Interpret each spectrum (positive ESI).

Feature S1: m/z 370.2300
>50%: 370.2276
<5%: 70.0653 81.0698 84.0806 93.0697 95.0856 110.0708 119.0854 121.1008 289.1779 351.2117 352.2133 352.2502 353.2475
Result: Small ions: 121.1008 C9H13+, 119.0854 C9H11+, 110.0708 C5H8N3+, 95.0856 C7H11+, 93.0697 C7H9+, 84.0806 C5H10N+, 81.0698 C6H9+, 70.0653 C4H8N+. Commonly read as 110.0708 (histidine immonium), 84.0806 (lysine or pipecolate immonium), 70.0653 (proline immonium), though other structures fit. It comes off at 3.6 min.

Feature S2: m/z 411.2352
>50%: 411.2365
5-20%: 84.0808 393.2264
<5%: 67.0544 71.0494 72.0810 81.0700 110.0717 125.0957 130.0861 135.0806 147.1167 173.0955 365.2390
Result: Small ions: 147.1167 C11H15+, 135.0806 C9H11O+, 130.0861 C6H12NO2+, 84.0808 C5H10N+, 81.0700 C6H9+, 72.0810 C4H10N+, 71.0494 C4H7O+, 67.0544 C5H7+. Commonly read as 84.0808 (lysine or pipecolate immonium), though other structures fit. It comes off at 3.6 min.

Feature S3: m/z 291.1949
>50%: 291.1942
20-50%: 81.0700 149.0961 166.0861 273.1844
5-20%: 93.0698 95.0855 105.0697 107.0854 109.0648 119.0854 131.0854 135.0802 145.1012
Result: The ion is C18H27O3+. It comes off at 3.5 min.
Peak formulas, by exact mass: 291.1942 C18H27O3+ (precursor); 273.1844 C18H25O2+ (H2O lost); 149.0961 C10H13O+; 145.1012 C11H13+; 135.0802 C9H11O+; 131.0854 C10H11+; 119.0854 C9H11+; 109.0648 C7H9O+; 107.0854 C8H11+; 105.0697 C8H9+; 95.0855 C7H11+; 93.0698 C7H9+; 81.0700 C6H9+

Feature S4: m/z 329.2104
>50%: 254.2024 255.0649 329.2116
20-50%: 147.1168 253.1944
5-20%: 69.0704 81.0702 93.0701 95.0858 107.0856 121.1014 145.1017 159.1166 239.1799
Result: Best ion formula, uncertain: C21H29O3+. It comes off at 3.6 min.
Peak formulas, by exact mass: 329.2116 C21H29O3+ (precursor); 254.2024 C19H26+•; 253.1944 C19H25+ (C2H4O3 lost); 239.1799 C18H23+ (C3H6O3 lost); 159.1166 C12H15+; 147.1168 C11H15+; 145.1017 C11H13+; 121.1014 C9H13+; 107.0856 C8H11+; 95.0858 C7H11+; 93.0701 C7H9+; 81.0702 C6H9+; 69.0704 C5H9+

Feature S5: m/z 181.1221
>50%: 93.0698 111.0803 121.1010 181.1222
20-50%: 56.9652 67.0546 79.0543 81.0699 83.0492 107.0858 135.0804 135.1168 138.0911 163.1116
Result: Candidate ion formulas, none certain: C11H17O2+, score 0.93. If C11H17O2+: peaks explained: 163.1116 C11H15O+, 135.1168 C10H15+, 135.0804 C9H11O+, 121.1010 C9H13+, 111.0803 C7H11O+, 107.0858 C8H11+, 93.0698 C7H9+, 83.0492 C5H7O+, 81.0699 C6H9+, 79.0543 C6H7+, 67.0546 C5H7+. Precursor loses H2O to 163.1116, CH2O2 to 135.1168, C2H6O to 135.0804, C2H4O2 to 121.1010. It comes off at 3.5 min.

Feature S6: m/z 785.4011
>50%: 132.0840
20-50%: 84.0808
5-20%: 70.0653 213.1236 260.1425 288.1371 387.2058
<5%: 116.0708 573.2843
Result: Ion C38H57N8O8S+, likely [M+H]+ of C38H56N8O8S; structure open. It comes off at 3.6 min.
Structure candidates for C38H56N8O8S [M+H]+, most likely first: CSCCC(C(=O)NC(CCC(N)=O)C(=O)NC(C(=O)NC(Cc1c[nH]c2ccccc12)C(=O)N1CCCC1C(=O)N1CCCC1C(=O)O)C(C)C)N(C)C (in silico) (10%); none of these (90%)
Peak formulas, by exact mass: 132.0840 C6H14NS+; 84.0808 C5H10N+; 70.0653 C4H8N+

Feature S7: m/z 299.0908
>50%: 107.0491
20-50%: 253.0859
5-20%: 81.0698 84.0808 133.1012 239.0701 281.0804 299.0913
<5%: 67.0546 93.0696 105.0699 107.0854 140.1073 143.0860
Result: Precursor loses CH2O2 to 253.0859, C2H4O2 to 239.0701. Small ions: 133.1012 C10H13+, 107.0491 C7H7O+, 84.0808 C5H10N+, 81.0698 C6H9+. It comes off at 3.5 min.

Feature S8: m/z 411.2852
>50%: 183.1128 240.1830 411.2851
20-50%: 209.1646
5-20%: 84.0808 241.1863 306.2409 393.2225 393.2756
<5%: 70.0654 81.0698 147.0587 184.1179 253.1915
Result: Best ion formula, uncertain: C22H39N2O5+. A better scan would help confirm this. It comes off at 3.6 min.
Peak formulas, by exact mass: 411.2851 C22H39N2O5+ (precursor); 393.2756 C22H37N2O4+ (H2O lost); 209.1646 C12H21N2O+; 183.1128 C9H15N2O2+; 84.0808 C5H10N+; 70.0654 C4H8N+

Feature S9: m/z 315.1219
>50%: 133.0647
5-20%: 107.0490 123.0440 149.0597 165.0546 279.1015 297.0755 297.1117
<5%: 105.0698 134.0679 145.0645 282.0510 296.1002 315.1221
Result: [M+H]+ of C18H18O5; a weak lead is 6-Hydroxyenterolactone, O=C1OCC(Cc2cccc(O)c2)C1Cc1cc(O)ccc1O or something close to it. Likely class: Furanoid lignans. It comes off at 3.6 min.
Structure candidates for C18H18O5 [M+H]+, most likely first: 5-Hydroxyenterolactone, O=C1OCC(Cc2cccc(O)c2)C1Cc1cc(O)cc(O)c1 (26%); 4'-Hydroxyenterolactone, O=C1OCC(Cc2ccc(O)c(O)c2)C1Cc1cccc(O)c1 (10%); 4-Hydroxyenterolactone, O=C1OCC(Cc2cccc(O)c2)C1Cc1ccc(O)c(O)c1 (8%); 6'-Hydroxyenterolactone, O=C1OCC(Cc2cc(O)ccc2O)C1Cc1cccc(O)c1 (4%); 6-Hydroxyenterolactone, O=C1OCC(Cc2cccc(O)c2)C1Cc1cc(O)ccc1O (4%); none of these (48%)
Peak formulas, by exact mass: 315.1221 C18H19O5+ (precursor); 297.1117 C18H17O4+ (H2O lost); 279.1015 C18H15O3+ (2 H2O lost); 165.0546 C9H9O3+; 149.0597 C9H9O2+; 145.0645 C10H9O+; 133.0647 C9H9O+; 123.0440 C7H7O2+; 107.0490 C7H7O+; 105.0698 C8H9+

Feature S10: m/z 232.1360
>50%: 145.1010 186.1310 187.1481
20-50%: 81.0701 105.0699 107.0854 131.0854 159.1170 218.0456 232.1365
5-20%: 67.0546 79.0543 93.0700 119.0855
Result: Best ion formula, uncertain: C11H22NO2S+. It comes off at 3.6 min.
Structure candidates for C11H21NO2S [M+H]+, most likely first: 2-heptyl-1,3-thiazolidine-4-carboxylic acid, CCCCCCCC1NC(C(=O)O)CS1 (15%); none of these (85%)
Peak formulas, by exact mass: 232.1365 C11H22NO2S+ (precursor); 186.1310 C10H20NS+ (CH2O2 lost); 145.1010 C11H13+ (H9NO2S lost); 131.0854 C10H11+; 119.0855 C9H11+; 107.0854 C8H11+; 105.0699 C8H9+; 93.0700 C7H9+; 81.0701 C6H9+; 79.0543 C6H7+; 67.0546 C5H7+

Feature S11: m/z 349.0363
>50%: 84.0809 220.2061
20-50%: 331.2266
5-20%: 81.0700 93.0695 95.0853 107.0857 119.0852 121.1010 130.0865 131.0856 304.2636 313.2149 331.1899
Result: The ion is C12H14KN4O4S+. Another ion of the same compound would help confirm this. It comes off at 3.6 min.

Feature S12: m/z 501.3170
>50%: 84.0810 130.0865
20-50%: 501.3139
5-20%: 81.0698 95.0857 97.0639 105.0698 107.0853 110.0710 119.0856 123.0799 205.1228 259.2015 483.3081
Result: Candidate ion formulas, none certain: C26H41N6O4+, score 0.12. Precursor loses H2O to 483.3081. Small ions: 130.0865 C6H12NO2+, 119.0856 C9H11+, 110.0710 C5H8N3+, 107.0853 C8H11+, 105.0698 C8H9+, 95.0857 C7H11+, 84.0810 C5H10N+, 81.0698 C6H9+. Commonly read as 84.0810 (lysine or pipecolate immonium), though other structures fit. It comes off at 3.6 min.

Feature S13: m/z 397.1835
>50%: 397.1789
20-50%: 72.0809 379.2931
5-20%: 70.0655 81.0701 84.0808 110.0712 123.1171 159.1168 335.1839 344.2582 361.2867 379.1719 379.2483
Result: Small ions: 159.1168 C12H15+, 123.1171 C9H15+, 110.0712 C5H8N3+, 84.0808 C5H10N+, 81.0701 C6H9+, 72.0809 C4H10N+, 70.0655 C4H8N+. Commonly read as 110.0712 (histidine immonium), 84.0808 (lysine or pipecolate immonium), though other structures fit. It comes off at 3.6 min.

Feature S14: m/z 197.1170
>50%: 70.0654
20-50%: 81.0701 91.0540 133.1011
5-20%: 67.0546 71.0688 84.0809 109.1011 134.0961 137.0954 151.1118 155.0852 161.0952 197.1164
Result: Precursor loses C2H4O2 to 137.0954, CH2O2 + H2O to 133.1011. Small ions: 151.1118 C10H15O+, 134.0961 C9H12N+, 133.1011 C10H13+, 109.1011 C8H13+, 91.0540 C7H7+, 81.0701 C6H9+, 67.0546 C5H7+. Commonly read as 91.0540 (benzyl or tropylium), though other structures fit. It comes off at 3.6 min.

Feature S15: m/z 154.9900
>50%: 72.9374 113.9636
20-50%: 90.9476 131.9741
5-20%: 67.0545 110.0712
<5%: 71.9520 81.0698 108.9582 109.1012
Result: Reads as inorganic or metal-containing ion. It comes off at 3.5 min.

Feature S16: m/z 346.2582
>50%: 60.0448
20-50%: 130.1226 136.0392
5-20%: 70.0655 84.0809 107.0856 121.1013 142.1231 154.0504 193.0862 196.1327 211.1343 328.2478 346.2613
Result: Ion C18H36NO5+, likely [M+H]+ of C18H35NO5; structure open. A better scan would help confirm this. It comes off at 3.7 min.
Peak formulas, by exact mass: 346.2613 C18H36NO5+ (precursor); 328.2478 C18H34NO4+ (H2O lost); 154.0504 C7H8NO3+; 142.1231 C8H16NO+; 136.0392 C7H6NO2+; 130.1226 C7H16NO+; 121.1013 C9H13+; 107.0856 C8H11+; 84.0809 C5H10N+; 70.0655 C4H8N+; 60.0448 C2H6NO+

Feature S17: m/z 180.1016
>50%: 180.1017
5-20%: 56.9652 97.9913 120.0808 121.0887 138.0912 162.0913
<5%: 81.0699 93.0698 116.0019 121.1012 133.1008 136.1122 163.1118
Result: The ion is C10H14NO2+. It comes off at 3.7 min.
Peak formulas, by exact mass: 180.1017 C10H14NO2+ (precursor); 162.0913 C10H12NO+ (H2O lost); 138.0912 C8H12NO+ (C2H2O lost); 136.1122 C9H14N+ (CO2 lost); 121.1012 C9H13+ (CHNO2 lost); 121.0887 C8H11N+•; 120.0808 C8H10N+ (C2H4O2 lost); 93.0698 C7H9+ (C3H5NO2 lost); 81.0699 C6H9+ (C4H5NO2 lost)

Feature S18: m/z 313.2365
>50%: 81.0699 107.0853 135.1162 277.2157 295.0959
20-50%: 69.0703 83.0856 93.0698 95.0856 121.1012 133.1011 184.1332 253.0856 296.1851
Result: Precursor loses 2 H2O to 277.2157. Small ions: 135.1162 C10H15+, 121.1012 C9H13+, 107.0853 C8H11+, 95.0856 C7H11+, 93.0698 C7H9+, 83.0856 C6H11+, 81.0699 C6H9+, 69.0703 C5H9+. It comes off at 3.5 min.

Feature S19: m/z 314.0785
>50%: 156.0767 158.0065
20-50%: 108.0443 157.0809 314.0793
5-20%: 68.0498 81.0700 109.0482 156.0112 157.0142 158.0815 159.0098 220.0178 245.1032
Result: Small ions: 156.0767 C6H10N3O2+, 108.0443 C6H6NO+, 81.0700 C6H9+, 68.0498 C4H6N+. It comes off at 3.7 min.

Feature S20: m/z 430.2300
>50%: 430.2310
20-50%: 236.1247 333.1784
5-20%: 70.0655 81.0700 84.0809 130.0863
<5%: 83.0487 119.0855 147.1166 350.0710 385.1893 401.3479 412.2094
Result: Best ion formula, uncertain: C21H33N3NaO5+. A better scan would help confirm this. It comes off at 3.5 min.
Peak formulas, by exact mass: 430.2310 C21H33N3NaO5+ (precursor); 333.1784 C16H26N2NaO4+ (C5H7NO lost); 147.1166 C11H15+; 130.0863 C6H12NO2+; 119.0855 C9H11+; 84.0809 C5H10N+; 83.0487 C5H7O+; 81.0700 C6H9+; 70.0655 C4H8N+

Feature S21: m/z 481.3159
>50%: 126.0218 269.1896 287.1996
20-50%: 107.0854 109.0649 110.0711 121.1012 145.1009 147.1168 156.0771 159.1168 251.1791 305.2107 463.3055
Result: Ion C27H45O7+, likely [M+H]+ of C27H44O7; structure open. A better scan would help confirm this. It comes off at 3.6 min.
Peak formulas, by exact mass: 463.3055 C27H43O6+ (H2O lost); 305.2107 C19H29O3+; 287.1996 C19H27O2+; 251.1791 C19H23+; 159.1168 C12H15+; 147.1168 C11H15+; 145.1009 C11H13+; 121.1012 C9H13+; 109.0649 C7H9O+; 107.0854 C8H11+

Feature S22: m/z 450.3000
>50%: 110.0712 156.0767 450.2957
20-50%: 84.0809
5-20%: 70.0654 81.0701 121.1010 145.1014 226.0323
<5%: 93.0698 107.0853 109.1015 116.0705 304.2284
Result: Small ions: 156.0767 C6H10N3O2+, 145.1014 C11H13+, 121.1010 C9H13+, 116.0705 C5H10NO2+, 110.0712 C5H8N3+, 109.1015 C8H13+, 107.0853 C8H11+, 93.0698 C7H9+, 84.0809 C5H10N+, 81.0701 C6H9+, 70.0654 C4H8N+. Commonly read as 110.0712 (histidine immonium), 84.0809 (lysine or pipecolate immonium), though other structures fit. It comes off at 3.7 min.

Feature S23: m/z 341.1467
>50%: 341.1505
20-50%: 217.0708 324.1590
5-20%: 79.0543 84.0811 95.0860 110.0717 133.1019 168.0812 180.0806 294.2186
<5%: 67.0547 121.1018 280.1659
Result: Small ions: 168.0812 C12H10N+, 121.1018 C9H13+, 95.0860 C7H11+, 84.0811 C5H10N+, 79.0543 C6H7+, 67.0547 C5H7+. Commonly read as 84.0811 (lysine or pipecolate immonium), though other structures fit. It comes off at 3.5 min.

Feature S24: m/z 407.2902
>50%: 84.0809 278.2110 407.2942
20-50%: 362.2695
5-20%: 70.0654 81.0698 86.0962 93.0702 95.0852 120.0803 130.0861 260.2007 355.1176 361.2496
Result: Candidate ion formulas, none certain: C23H39N2O4+, score 0.76. If right, neutral C23H38N2O4, [M+H]+. If C23H39N2O4+: peaks explained: 362.2695 C22H36NO3+, 361.2496 C21H33N2O3+, 278.2110 C17H28NO2+, 260.2007 C17H26NO+, 130.0861 C6H12NO2+, 120.0803 C8H10N+, 95.0852 C7H11+, 93.0702 C7H9+, 86.0962 C5H12N+, 84.0809 C5H10N+, 81.0698 C6H9+, 70.0654 C4H8N+. Precursor loses CH3NO to 362.2695. It comes off at 3.6 min.

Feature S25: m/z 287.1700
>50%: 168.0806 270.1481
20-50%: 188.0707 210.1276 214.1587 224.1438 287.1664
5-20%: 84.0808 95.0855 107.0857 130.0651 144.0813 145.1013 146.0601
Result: Small ions: 84.0808 C5H10N+. Commonly read as 84.0808 (lysine or pipecolate immonium), though other structures fit. It comes off at 3.7 min.

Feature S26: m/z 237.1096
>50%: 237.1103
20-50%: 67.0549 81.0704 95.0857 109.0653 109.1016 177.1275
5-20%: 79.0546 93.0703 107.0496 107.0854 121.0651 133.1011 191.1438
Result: Small ions: 109.1016 C8H13+, 109.0653 C7H9O+, 107.0854 C8H11+, 95.0857 C7H11+, 93.0703 C7H9+, 81.0704 C6H9+, 79.0546 C6H7+, 67.0549 C5H7+. It comes off at 3.6 min.

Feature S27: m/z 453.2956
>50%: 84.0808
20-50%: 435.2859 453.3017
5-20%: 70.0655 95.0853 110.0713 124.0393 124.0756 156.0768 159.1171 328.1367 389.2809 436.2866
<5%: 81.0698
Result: Best ion formula, uncertain: C24H41N2O6+. A better scan would help confirm this. It comes off at 3.6 min.
Peak formulas, by exact mass: 435.2859 C24H39N2O5+ (H2O lost); 389.2809 C23H37N2O3+ (CH2O2 + H2O lost); 159.1171 C12H15+; 124.0756 C7H10NO+; 124.0393 C6H6NO2+; 95.0853 C7H11+; 84.0808 C5H10N+; 81.0698 C6H9+; 70.0655 C4H8N+

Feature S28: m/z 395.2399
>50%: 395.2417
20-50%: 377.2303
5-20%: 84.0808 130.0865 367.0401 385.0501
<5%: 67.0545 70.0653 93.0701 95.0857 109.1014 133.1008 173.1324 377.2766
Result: Precursor loses H2O to 377.2303. Small ions: 173.1324 C13H17+, 133.1008 C10H13+, 130.0865 C6H12NO2+, 109.1014 C8H13+, 95.0857 C7H11+, 93.0701 C7H9+, 84.0808 C5H10N+, 70.0653 C4H8N+, 67.0545 C5H7+. Commonly read as 84.0808 (lysine or pipecolate immonium), though other structures fit. It comes off at 3.6 min.

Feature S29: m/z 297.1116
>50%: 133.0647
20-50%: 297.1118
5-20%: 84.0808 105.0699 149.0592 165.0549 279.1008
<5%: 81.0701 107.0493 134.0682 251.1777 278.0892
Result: Candidate ion formulas, none certain: C10H21N2O6S+, score 0.14. Small ions: 105.0699 C8H9+, 84.0808 C5H10N+. It comes off at 3.6 min.

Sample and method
Organism or sample type: Mus musculus
Acquired on: Q Exactive
Sample metadata: treatment: MV; sleep: sleep deprivation; latitude and longitude as deposited: 42.06 N, 87.67 W; material: stool; time: post stress; method: C18 reverse phase, positive mode, Q Exactive; strain: C57BL/6N; extract: methanol-water (1:1)
Project: ONR Primary - Stool
